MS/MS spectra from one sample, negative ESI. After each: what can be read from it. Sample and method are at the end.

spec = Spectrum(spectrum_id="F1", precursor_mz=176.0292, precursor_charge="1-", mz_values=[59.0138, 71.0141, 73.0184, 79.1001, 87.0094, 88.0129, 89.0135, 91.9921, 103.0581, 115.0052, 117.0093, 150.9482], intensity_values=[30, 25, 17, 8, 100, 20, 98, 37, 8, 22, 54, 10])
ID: No annotation. tR 466 s. Energy setting: 53.

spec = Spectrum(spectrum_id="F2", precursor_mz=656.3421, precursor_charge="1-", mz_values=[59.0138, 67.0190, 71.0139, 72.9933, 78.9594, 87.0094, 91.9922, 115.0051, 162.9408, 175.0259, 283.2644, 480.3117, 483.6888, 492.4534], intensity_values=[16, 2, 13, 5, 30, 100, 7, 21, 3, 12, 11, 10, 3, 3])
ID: Precursor loses C6H8O6 to 480.3117. Small ions: 71.0139 C3H3O2-, 59.0138 C2H3O2-. tR 469 s. Energy setting: 53.

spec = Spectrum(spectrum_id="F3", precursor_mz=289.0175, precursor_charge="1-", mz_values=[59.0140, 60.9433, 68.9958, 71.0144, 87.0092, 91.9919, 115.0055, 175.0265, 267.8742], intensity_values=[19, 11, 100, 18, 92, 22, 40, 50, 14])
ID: [M+CF3COO]- of C6H8O6; probably Ascorbic acid, O=C1OC(C(O)CO)C(O)=C1O or a near isomer. Another ion of the same compound would help confirm this. tR 470 s. Energy setting: 53.

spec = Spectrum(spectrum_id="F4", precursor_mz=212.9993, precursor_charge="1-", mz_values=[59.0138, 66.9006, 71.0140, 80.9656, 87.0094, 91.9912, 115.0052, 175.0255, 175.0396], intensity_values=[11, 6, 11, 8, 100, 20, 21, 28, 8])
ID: Small ions: 71.0140 C3H3O2-, 59.0138 C2H3O2-. tR 470 s. Energy setting: 53.

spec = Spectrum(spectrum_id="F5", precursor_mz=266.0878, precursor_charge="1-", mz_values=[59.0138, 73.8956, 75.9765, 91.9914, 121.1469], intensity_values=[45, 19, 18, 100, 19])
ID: Ion formula C9H16NO8-; adduct and structure open. A better scan would help confirm this. tR 470 s. Energy setting: 53.

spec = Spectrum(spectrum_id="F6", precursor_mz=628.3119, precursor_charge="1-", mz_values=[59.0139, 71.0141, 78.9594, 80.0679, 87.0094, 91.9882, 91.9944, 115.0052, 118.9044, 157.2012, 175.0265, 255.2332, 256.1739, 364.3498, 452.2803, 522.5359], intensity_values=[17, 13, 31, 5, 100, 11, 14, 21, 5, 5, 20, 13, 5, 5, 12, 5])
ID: Precursor loses C6H8O6 to 452.2803. Small ions: 71.0141 C3H3O2-, 59.0139 C2H3O2-. tR 470 s. Energy setting: 53.

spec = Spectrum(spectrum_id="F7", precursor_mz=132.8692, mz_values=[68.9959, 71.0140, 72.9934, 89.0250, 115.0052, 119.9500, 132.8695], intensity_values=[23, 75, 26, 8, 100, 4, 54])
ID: No annotation. The spectrum may be mixed. tR 472 s. Energy setting: 53.

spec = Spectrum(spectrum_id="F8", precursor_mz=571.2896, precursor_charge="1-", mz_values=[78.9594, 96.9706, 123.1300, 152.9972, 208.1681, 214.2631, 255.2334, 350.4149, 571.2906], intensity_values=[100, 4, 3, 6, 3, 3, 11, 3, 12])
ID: Tentatively the lipid LPI 16:0 (C25H49O12P, [M-H]-). tR 473 s. Energy setting: 53.

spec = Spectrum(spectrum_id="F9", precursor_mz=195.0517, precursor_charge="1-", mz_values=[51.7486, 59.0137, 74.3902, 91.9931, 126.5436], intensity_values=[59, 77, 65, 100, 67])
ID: Ion formula probably C6H11O7-. A better scan would help confirm this. Some main peaks are unassigned, so the spectrum may be mixed. tR 473 s. Energy setting: 53.

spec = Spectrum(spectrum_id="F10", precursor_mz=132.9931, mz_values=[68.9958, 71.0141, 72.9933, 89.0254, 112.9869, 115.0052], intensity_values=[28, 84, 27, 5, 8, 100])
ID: Small ions: 71.0141 C3H3O2-. The spectrum may be mixed. tR 473 s. Energy setting: 53.

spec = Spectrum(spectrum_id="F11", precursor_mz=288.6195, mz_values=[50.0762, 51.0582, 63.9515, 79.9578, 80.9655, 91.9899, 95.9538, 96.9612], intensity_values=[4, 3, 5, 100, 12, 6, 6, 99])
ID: Likely multiply charged ion. Another ion of the same compound would help confirm this. tR 476 s. Energy setting: 53.

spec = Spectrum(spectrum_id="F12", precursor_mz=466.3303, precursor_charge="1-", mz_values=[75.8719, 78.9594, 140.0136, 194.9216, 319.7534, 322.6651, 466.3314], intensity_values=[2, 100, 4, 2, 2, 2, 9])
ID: Ion formula probably C23H49NO6P-. tR 476 s. Energy setting: 53.

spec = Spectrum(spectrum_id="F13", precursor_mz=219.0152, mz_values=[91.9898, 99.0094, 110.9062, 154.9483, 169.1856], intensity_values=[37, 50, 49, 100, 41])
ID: Ion formula C7H7O8-; adduct and structure open. A better scan would help confirm this. Some main peaks are unassigned, so the spectrum may be mixed. tR 476 s. Energy setting: 53.

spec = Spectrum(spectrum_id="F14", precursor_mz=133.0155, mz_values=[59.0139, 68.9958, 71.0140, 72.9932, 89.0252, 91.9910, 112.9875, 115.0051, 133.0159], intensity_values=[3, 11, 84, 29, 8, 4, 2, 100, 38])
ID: Ion formula probably C5HN4O-. A better scan would help confirm this. tR 479 s. Energy setting: 53.

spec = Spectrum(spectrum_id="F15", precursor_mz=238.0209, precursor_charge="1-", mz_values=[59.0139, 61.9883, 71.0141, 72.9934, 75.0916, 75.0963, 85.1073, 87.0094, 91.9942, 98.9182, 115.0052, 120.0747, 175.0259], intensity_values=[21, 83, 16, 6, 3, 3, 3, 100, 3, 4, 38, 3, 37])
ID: Precursor loses C6H8O6 to 61.9883. Ion formula probably C6H8NO9-. tR 479 s. Energy setting: 53.

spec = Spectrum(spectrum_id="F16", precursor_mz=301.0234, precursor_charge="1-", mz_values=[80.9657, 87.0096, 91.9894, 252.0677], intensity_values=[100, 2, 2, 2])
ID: Ion formula probably C8H13O10S-. A better scan would help confirm this. tR 479 s. Energy setting: 53.

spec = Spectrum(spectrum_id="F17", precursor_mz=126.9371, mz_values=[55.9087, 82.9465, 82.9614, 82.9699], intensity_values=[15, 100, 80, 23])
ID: Likely inorganic or metal-containing ion. tR 480 s. Energy setting: 53.

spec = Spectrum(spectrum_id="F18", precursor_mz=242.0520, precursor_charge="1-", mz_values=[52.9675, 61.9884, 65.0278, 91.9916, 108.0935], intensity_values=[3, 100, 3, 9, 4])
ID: Precursor loses C6H12O6 to 61.9884. Ion formula probably C6H12NO9-. A better scan would help confirm this. tR 480 s. Energy setting: 53.

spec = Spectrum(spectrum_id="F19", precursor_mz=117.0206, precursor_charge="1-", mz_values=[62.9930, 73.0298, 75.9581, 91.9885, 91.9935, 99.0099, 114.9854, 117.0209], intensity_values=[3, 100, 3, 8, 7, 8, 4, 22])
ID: Ion formula C5HN4-; adduct and structure open. Another ion of the same compound would help confirm this. tR 482 s. Energy setting: 53.

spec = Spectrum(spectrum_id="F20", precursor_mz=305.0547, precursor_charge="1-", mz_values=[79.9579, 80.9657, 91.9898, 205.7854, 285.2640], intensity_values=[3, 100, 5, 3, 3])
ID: Candidate ion formulas, none certain: C8H17O10S- 0.44. tR 482 s. Energy setting: 53.

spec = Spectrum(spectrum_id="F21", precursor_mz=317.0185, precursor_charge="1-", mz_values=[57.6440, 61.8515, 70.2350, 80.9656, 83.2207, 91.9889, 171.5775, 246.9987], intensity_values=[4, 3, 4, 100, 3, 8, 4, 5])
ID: Ion formula probably C8H13O11S-. tR 483 s. Energy setting: 53.

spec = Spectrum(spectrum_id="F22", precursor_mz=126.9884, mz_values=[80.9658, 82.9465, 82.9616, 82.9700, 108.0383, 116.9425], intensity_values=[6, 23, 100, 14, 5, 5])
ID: Likely inorganic or metal-containing ion. The spectrum may be mixed. tR 483 s. Energy setting: 53.

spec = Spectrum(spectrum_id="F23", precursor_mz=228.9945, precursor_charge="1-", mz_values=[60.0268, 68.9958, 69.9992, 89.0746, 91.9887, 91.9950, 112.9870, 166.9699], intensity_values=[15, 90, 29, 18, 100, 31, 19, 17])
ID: Ion formula C4H3F6O4-; adduct and structure open. A better scan would help confirm this. Some main peaks are unassigned, so the spectrum may be mixed. tR 486 s. Energy setting: 53.

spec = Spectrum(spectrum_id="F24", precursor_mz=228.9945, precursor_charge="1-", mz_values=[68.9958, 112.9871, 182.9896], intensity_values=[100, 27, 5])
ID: Ion formula probably C4H3F6O4-. tR 489 s. Energy setting: 53.

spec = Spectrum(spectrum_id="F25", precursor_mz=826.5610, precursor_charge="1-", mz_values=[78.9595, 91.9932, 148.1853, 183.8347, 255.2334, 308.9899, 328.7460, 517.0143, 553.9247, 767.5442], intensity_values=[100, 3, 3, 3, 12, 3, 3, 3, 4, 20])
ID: Ion formula probably C45H81NO10P-. A better scan would help confirm this. tR 489 s. Energy setting: 53.

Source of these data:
Mass spectrometer: Thermo Q Exactive Orbitrap
Run type: pooled QC
Sample: chromatography: HILIC; Merck SeQuant ZIC-HILIC (150 x 2.1 mm, 5 µm); material: Duodenum; treatment group: Quality Control
Study: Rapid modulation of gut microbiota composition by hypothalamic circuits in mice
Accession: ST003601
